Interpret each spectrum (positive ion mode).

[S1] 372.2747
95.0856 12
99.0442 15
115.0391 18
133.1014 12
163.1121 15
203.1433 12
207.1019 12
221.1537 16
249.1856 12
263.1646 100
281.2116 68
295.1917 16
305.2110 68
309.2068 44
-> Ion formula probably C20H38NO5+. Confidence 0.82. Elutes at 9.7 min.
Peak assignments: 309.2068 C18H29O4+; 305.2110 C19H29O3+; 295.1917 C17H27O4+; 281.2116 C17H29O3+; 203.1433 C14H19O+; 163.1121 C11H15O+; 133.1014 C10H13+; 115.0391 C5H7O3+; 99.0442 C5H7O2+; 95.0856 C7H11+

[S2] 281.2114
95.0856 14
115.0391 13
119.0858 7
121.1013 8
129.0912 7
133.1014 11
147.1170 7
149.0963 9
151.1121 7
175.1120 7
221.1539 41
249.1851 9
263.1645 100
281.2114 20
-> The ion is C17H29O3+. Elutes at 9.7 min.

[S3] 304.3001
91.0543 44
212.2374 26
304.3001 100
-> Benzododecinium, CCCCCCCCCCCC[N+](C)(C)Cc1ccccc1 or a close isomer (C21H38N, [M]+). Likely class: Benzene and substituted derivatives. Confidence 0.97. Elutes at 9.7 min.
Ranked candidates for C21H38N [M]+: 0.97 Benzododecinium, CCCCCCCCCCCC[N+](C)(C)Cc1ccccc1; 0.03 other
Peak assignments: 304.3001 C21H38N+ (precursor); 212.2374 C14H30N+; 91.0543 C7H7+

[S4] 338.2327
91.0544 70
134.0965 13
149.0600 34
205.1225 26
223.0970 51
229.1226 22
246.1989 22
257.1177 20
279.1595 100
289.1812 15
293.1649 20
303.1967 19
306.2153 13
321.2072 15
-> Ion C19H32NO4+, likely [M+NH4]+ of C19H28O4; structure open. Confidence 0.85. Elutes at 9.7 min.
Peak assignments: 321.2072 C19H29O4+; 303.1967 C19H27O3+; 279.1595 C16H23O4+; 246.1989 C17H26O+•; 223.0970 C12H15O4+; 205.1225 C13H17O2+; 149.0600 C9H9O2+; 91.0544 C7H7+

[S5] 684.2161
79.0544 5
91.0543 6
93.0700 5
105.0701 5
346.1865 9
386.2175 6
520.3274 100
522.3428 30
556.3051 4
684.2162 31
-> By mass alone: 93.0700 C7H9+, 91.0543 C7H7+, 79.0544 C6H7+. Elutes at 9.7 min.

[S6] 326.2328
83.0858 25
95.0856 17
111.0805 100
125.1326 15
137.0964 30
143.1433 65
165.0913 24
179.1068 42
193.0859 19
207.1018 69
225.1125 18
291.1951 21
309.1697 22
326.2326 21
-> Ion C18H32NO4+, likely [M+NH4]+ of C18H28O4; structure open. Confidence 0.87. Elutes at 9.7 min.
Peak assignments: 326.2326 C18H32NO4+ (precursor); 291.1951 C18H27O3+; 225.1125 C12H17O4+; 179.1068 C11H15O2+; 165.0913 C10H13O2+; 143.1433 C9H19O+; 137.0964 C9H13O+; 125.1326 C9H17+; 111.0805 C7H11O+; 95.0856 C7H11+; 83.0858 C6H11+

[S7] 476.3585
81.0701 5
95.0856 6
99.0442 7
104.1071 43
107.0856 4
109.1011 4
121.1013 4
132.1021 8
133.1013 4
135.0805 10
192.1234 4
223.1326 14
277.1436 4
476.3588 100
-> Ion formula probably C25H50NO7+. Confidence 0.70. Elutes at 9.7 min.
Ranked candidates for C25H49NO7 [M+H]+: 0.27 CCCCCCCCCCCCCCC(=O)OCC(O)COC(OCC[N+](C)(C)C)C(=O)[O-]; 0.73 other
Peak assignments: 476.3588 C25H50NO7+ (precursor); 223.1326 C13H19O3+; 192.1234 C8H18NO4+; 135.0805 C9H11O+; 133.1013 C10H13+; 132.1021 C6H14NO2+; 121.1013 C9H13+; 109.1011 C8H13+; 107.0856 C8H11+; 104.1071 C5H14NO+; 99.0442 C5H7O2+; 95.0856 C7H11+; 81.0701 C6H9+

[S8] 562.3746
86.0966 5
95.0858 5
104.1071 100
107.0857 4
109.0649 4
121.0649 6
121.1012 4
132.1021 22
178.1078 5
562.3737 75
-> [M+H]+ of C32H51NO7; a weak lead is LDGCC 22:6, CCC=CCC=CCC=CCC=CCC=CCC=CCCC(=O)OCC(O)COC(OCC[N+](C)(C)C)C(=O)[O-] or something close to it. Confidence 0.64. Elutes at 9.7 min.
Ranked candidates for C32H51NO7 [M+H]+: 0.64 LDGCC 22:6, CCC=CCC=CCC=CCC=CCC=CCC=CCCC(=O)OCC(O)COC(OCC[N+](C)(C)C)C(=O)[O-]; 0.03 CCC=CCC=CCC=CCC=CCC=CCC=CCCC(=O)OC(CO)COC(OCC[N+](C)(C)C)C(=O)[O-] (in silico); 0.33 other
Peak assignments: 562.3737 C32H52NO7+ (precursor); 178.1078 C7H16NO4+; 132.1021 C6H14NO2+; 121.1012 C9H13+; 121.0649 C8H9O+; 109.0649 C7H9O+; 107.0857 C8H11+; 104.1071 C5H14NO+; 95.0858 C7H11+; 86.0966 C5H12N+

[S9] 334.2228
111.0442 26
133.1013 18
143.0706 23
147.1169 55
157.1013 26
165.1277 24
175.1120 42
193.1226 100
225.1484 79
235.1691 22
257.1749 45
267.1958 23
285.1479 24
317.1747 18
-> Ion C16H32NO6+, likely [M+NH4]+ of C16H28O6; structure open. Confidence 0.98. Elutes at 9.8 min.
Peak assignments: 257.1749 C14H25O4+; 235.1691 C15H23O2+; 225.1484 C13H21O3+; 175.1120 C12H15O+; 165.1277 C11H17O+; 157.1013 C12H13+; 147.1169 C11H15+; 143.0706 C7H11O3+; 133.1013 C10H13+; 111.0442 C6H7O2+

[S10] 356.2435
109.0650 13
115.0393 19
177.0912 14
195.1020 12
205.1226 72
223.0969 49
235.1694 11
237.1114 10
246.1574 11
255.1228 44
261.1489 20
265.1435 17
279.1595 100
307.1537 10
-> Ion formula probably C19H34NO5+. Confidence 0.55. Elutes at 9.8 min.
Peak assignments: 279.1595 C16H23O4+; 261.1489 C16H21O3+; 255.1228 C13H19O5+; 235.1694 C15H23O2+; 195.1020 C11H15O3+; 177.0912 C11H13O2+; 115.0393 C5H7O3+; 109.0650 C7H9O+

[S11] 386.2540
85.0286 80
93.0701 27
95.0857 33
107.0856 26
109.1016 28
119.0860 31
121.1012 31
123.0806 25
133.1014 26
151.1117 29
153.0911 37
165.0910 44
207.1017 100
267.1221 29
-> Ion formula probably C20H36NO6+. Confidence 0.77. Elutes at 9.8 min.
Peak assignments: 207.1017 C12H15O3+; 165.0910 C10H13O2+; 153.0911 C9H13O2+; 151.1117 C10H15O+; 133.1014 C10H13+; 123.0806 C8H11O+; 121.1012 C9H13+; 119.0860 C9H11+; 109.1016 C8H13+; 107.0856 C8H11+; 95.0857 C7H11+; 93.0701 C7H9+; 85.0286 C4H5O2+

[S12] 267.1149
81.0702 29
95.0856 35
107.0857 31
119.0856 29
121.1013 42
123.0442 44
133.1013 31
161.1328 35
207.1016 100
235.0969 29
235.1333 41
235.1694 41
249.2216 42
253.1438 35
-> By mass alone: 161.1328 C12H17+, 133.1013 C10H13+, 123.0442 C7H7O2+, 121.1013 C9H13+, 119.0856 C9H11+, 107.0857 C8H11+, 95.0856 C7H11+, 81.0702 C6H9+. Elutes at 9.8 min.

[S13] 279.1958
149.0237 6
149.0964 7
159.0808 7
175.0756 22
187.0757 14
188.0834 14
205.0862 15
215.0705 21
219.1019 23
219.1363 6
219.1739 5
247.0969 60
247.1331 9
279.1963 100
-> Ion formula probably C17H27O3+. Much of the strong signal is not assigned to this ion. Elutes at 9.9 min.

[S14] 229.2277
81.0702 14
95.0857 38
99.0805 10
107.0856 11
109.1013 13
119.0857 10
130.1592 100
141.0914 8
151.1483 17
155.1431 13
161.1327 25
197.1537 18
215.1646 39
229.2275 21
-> Ion formula probably C13H29N2O+. This spectrum alone may not be enough to confirm it. Confidence 0.77. Elutes at 9.9 min.
Peak assignments: 229.2275 C13H29N2O+ (precursor); 155.1431 C10H19O+; 151.1483 C11H19+; 130.1592 C8H20N+; 119.0857 C9H11+; 109.1013 C8H13+; 107.0856 C8H11+; 99.0805 C6H11O+; 95.0857 C7H11+; 81.0702 C6H9+

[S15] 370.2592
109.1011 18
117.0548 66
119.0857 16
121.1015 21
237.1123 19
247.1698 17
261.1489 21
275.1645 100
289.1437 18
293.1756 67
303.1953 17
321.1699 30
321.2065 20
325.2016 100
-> Ion C20H36NO5+, likely [M+NH4]+ of C20H32O5; structure open. Confidence 0.84. Elutes at 9.9 min.
Peak assignments: 325.2016 C18H29O5+; 321.2065 C19H29O4+; 303.1953 C19H27O3+; 293.1756 C17H25O4+; 275.1645 C17H23O3+; 121.1015 C9H13+; 119.0857 C9H11+; 117.0548 C5H9O3+; 109.1011 C8H13+

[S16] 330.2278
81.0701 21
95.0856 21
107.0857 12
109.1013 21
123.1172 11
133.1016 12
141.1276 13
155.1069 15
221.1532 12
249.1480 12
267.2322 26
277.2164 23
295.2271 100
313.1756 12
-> The ion is C17H32NO5+. Confidence 0.91. Elutes at 9.9 min.
Peak assignments: 249.1480 C15H21O3+; 221.1532 C14H21O2+; 155.1069 C9H15O2+; 141.1276 C9H17O+; 133.1016 C10H13+; 123.1172 C9H15+; 109.1013 C8H13+; 107.0857 C8H11+; 95.0856 C7H11+; 81.0701 C6H9+

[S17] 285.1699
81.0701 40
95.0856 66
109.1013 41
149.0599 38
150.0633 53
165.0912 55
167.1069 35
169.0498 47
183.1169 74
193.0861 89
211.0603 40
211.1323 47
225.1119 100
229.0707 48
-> Ion C15H25O5+, likely [M+H]+ of C15H24O5; structure open. Confidence 0.84. Elutes at 9.9 min.
Ranked candidates for C15H24O5 [M+H]+: 0.45 Dihydroartemisinin, CC1CCC2C(C)C(O)OC3OC4(C)CCC1C32OO4; 0.10 4-decanoyl-3-hydroxy-2-(hydroxymethyl)-2H-furan-5-one, CCCCCCCCCC(=O)C1=C(O)C(CO)OC1=O; 0.03 CCCCC(C)CCCC1=C(O)C(CC(=O)O)OC1=O; 0.42 other
Peak assignments: 225.1119 C12H17O4+; 211.1323 C12H19O3+; 183.1169 C14H15+; 169.0498 C8H9O4+; 167.1069 C10H15O2+; 165.0912 C10H13O2+; 149.0599 C9H9O2+; 109.1013 C8H13+; 95.0856 C7H11+; 81.0701 C6H9+

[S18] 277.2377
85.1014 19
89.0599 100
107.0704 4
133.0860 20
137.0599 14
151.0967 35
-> [M+H]+ of C15H32O4, probably 2-[2-(2-nonoxyethoxy)ethoxy]ethanol, CCCCCCCCCOCCOCCOCCO. Likely class: Organooxygen compounds. Confidence 0.72. Elutes at 9.9 min.
Ranked candidates for C15H32O4 [M+H]+: 0.72 2-[2-(2-nonoxyethoxy)ethoxy]ethanol, CCCCCCCCCOCCOCCOCCO; 0.03 2-[2-[2-(2-methyloctoxy)ethoxy]ethoxy]ethanol, CCCCCCC(C)COCCOCCOCCO; 0.25 other
Peak assignments: 151.0967 C6H15O4+; 107.0704 C4H11O3+; 85.1014 C6H13+

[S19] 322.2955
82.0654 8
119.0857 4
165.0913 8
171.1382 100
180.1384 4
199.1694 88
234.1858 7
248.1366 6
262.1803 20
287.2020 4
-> Ion formula probably C17H40NO4+. This spectrum alone may not be enough to confirm it. Elutes at 9.9 min.

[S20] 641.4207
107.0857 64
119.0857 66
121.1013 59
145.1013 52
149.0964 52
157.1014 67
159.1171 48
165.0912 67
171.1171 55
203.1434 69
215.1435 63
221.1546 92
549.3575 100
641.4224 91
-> The ion is C42H57O5+. Likely class: Prenol lipids. Confidence 0.95. Elutes at 9.9 min.
Ranked candidates for C42H58O6 [M+H-H2O]+: 0.23 Fucoxanthin, CC(=O)OC1CC(C)(C)C(=C=CC(C)=CC=CC(C)=CC=CC=C(C)C=CC=C(C)C(=O)CC23OC2(C)CC(O)CC3(C)C)C(C)(O)C1; 0.77 other
Peak assignments: 641.4224 C42H57O5+ (precursor); 549.3575 C35H49O5+; 221.1546 C14H21O2+; 215.1435 C15H19O+; 203.1434 C14H19O+; 171.1171 C13H15+; 165.0912 C10H13O2+; 159.1171 C12H15+; 157.1014 C12H13+; 149.0964 C10H13O+; 145.1013 C11H13+; 121.1013 C9H13+; 119.0857 C9H11+; 107.0857 C8H11+

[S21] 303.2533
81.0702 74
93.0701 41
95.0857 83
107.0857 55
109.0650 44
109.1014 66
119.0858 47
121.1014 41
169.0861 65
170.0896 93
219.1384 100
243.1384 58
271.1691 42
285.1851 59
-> Ion C17H35O4+, likely [M+H]+ of C17H34O4; structure open. Elutes at 10.0 min.

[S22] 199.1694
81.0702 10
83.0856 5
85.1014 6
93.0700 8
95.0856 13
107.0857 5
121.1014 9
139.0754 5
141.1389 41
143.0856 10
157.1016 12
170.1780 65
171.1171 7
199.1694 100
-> Ion formula probably C12H23O2+. Elutes at 10.0 min.

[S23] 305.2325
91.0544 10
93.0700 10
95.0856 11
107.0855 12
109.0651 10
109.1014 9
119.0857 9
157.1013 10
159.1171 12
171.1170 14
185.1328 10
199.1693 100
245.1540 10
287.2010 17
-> [M+H]+ of C16H32O5; a weak lead is 2-[2-(2-hydroxyethoxy)ethoxy]ethyl decanoate, CCCCCCCCCC(=O)OCCOCCOCCO or something close to it. Confidence 0.50. Elutes at 10.0 min.
Ranked candidates for C16H32O5 [M+H]+: 0.23 2-[2-(2-hydroxyethoxy)ethoxy]ethyl decanoate, CCCCCCCCCC(=O)OCCOCCOCCO; 0.77 other
Peak assignments: 199.1693 C12H23O2+; 159.1171 C12H15+; 157.1013 C12H13+; 119.0857 C9H11+; 109.1014 C8H13+; 109.0651 C7H9O+; 107.0855 C8H11+; 95.0856 C7H11+; 93.0700 C7H9+; 91.0544 C7H7+

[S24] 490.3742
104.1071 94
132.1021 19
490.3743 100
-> Likely LDGCC 16:0, CCCCCCCCCCCCCCCC(=O)OCC(O)COC(OCC[N+](C)(C)C)C(=O)[O-] or a close isomer (C26H51NO7, [M+H]+). Confidence 0.84. Elutes at 10.0 min.
Ranked candidates for C26H51NO7 [M+H]+: 0.84 LDGCC 16:0, CCCCCCCCCCCCCCCC(=O)OCC(O)COC(OCC[N+](C)(C)C)C(=O)[O-]; 0.16 other
Peak assignments: 490.3743 C26H52NO7+ (precursor); 132.1021 C6H14NO2+; 104.1071 C5H14NO+

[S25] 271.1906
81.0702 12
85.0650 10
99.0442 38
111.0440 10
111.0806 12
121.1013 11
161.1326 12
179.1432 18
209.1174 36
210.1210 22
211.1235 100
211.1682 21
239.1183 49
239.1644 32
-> Ion C15H27O4+, likely [M+H]+ of C15H26O4; structure open. Elutes at 10.0 min.

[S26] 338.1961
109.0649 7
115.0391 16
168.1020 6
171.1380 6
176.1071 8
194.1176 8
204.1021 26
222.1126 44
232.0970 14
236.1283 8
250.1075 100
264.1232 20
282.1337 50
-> Ion C18H28NO5+, likely [M+H]+ of C18H27NO5; structure open. Confidence 0.88. Elutes at 10.0 min.
Peak assignments: 282.1337 C14H20NO5+; 264.1232 C14H18NO4+; 250.1075 C13H16NO4+; 236.1283 C13H18NO3+; 222.1126 C12H16NO3+; 204.1021 C12H14NO2+; 194.1176 C11H16NO2+; 176.1071 C11H14NO+; 171.1380 C10H19O2+; 168.1020 C9H14NO2+; 115.0391 C5H7O3+; 109.0649 C7H9O+

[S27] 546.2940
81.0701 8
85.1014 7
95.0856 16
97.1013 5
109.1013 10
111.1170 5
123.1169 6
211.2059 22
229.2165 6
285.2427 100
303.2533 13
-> Tentatively the lipid SQMG 14:0 (C23H44O11S, [M+NH4]+). Confidence 0.67. Elutes at 10.0 min.
Peak assignments: 303.2533 C17H35O4+; 285.2427 C17H33O3+; 229.2165 C14H29O2+; 211.2059 C14H27O+; 123.1169 C9H15+; 111.1170 C8H15+; 109.1013 C8H13+; 97.1013 C7H13+; 95.0856 C7H11+; 85.1014 C6H13+; 81.0701 C6H9+

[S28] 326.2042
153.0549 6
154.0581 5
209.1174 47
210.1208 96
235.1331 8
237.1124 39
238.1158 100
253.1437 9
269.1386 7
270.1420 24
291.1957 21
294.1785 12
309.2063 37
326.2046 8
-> Losses from the precursor: CH4O to 294.1785, C4H8 to 270.1420. Elutes at 10.1 min.

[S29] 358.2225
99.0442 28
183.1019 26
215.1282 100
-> Ion formula probably C18H32NO6+. This scan alone may not settle the call. Confidence 0.89. Elutes at 10.1 min.
Peak assignments: 215.1282 C11H19O4+; 183.1019 C10H15O3+; 99.0442 C5H7O2+

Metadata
Source given for the study: Ocean Environmental Samples
Acquired on: Q Exactive
Study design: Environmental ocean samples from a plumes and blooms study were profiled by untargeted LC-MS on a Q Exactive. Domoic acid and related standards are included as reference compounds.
Method: Q Exactive LC-MS
Title: 220420 PlumesBlooms EnvMetabOrbi
Tags: Ocean
Repository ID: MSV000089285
